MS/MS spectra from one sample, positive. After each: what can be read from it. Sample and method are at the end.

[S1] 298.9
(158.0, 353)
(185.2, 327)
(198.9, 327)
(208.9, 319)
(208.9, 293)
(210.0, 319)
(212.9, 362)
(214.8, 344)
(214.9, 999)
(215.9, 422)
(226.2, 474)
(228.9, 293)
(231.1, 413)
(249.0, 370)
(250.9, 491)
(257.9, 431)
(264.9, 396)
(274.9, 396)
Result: Reads as inorganic or metal-containing ion. Eluted at 13.7 min.

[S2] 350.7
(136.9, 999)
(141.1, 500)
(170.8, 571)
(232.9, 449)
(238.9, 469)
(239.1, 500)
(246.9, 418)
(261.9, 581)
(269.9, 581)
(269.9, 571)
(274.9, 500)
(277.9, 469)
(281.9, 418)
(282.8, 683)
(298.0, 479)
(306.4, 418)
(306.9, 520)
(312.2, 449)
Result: Reads as inorganic or metal-containing ion. Eluted at 13.4 min.

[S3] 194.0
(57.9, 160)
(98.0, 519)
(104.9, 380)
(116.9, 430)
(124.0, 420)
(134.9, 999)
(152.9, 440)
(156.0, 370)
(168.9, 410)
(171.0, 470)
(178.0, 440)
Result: Reads as inorganic or metal-containing ion. Eluted at 13.6 min.

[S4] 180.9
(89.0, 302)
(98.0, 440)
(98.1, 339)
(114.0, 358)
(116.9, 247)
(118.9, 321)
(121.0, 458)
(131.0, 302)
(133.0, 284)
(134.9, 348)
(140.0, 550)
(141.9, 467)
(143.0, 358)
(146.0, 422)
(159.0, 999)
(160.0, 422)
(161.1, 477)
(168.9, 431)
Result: Reads as inorganic or metal-containing ion. Eluted at 13.8 min.

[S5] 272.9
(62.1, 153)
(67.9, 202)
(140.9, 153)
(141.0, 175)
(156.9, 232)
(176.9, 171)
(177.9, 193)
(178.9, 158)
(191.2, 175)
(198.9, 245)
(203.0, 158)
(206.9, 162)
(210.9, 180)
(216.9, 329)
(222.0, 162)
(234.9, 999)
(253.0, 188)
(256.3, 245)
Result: Reads as inorganic or metal-containing ion. Eluted at 13.7 min.

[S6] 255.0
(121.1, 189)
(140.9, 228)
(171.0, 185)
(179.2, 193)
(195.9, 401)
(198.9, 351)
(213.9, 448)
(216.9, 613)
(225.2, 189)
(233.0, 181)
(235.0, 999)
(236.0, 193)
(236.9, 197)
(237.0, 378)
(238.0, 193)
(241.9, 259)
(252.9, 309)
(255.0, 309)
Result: Reads as inorganic or metal-containing ion. Eluted at 13.9 min.

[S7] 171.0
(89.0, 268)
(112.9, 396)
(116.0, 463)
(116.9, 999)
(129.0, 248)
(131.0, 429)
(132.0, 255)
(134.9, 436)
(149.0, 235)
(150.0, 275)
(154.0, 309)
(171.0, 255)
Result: Reads as inorganic or metal-containing ion. Eluted at 13.8 min.

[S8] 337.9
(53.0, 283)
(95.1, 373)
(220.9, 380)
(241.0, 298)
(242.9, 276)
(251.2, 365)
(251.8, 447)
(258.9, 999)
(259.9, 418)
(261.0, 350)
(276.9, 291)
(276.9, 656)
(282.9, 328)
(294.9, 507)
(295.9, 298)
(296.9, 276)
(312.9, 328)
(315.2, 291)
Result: Reads as inorganic or metal-containing ion. Eluted at 13.6 min.

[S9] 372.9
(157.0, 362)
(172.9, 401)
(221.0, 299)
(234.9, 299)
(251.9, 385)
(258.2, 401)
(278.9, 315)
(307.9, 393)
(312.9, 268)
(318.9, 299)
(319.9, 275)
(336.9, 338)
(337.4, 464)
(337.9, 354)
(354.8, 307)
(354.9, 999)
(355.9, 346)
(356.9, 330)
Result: Reads as inorganic or metal-containing ion. Eluted at 13.9 min.

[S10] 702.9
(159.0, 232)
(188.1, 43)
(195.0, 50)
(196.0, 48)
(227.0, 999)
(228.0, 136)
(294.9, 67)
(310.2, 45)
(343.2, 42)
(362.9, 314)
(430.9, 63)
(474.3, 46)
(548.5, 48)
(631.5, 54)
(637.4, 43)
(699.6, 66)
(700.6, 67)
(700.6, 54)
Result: Probably not a sample metabolite as such: salt cluster ion, C10O10F15Na6+. Eluted at 11.4 min.

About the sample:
Organism listed for the study: Bryozoan and Tunicates
Acquired on: maXis
Study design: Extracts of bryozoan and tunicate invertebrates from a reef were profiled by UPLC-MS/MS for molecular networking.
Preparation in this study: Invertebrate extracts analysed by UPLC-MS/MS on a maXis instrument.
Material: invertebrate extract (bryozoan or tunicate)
Method: UPLC-MS/MS, maXis
Project: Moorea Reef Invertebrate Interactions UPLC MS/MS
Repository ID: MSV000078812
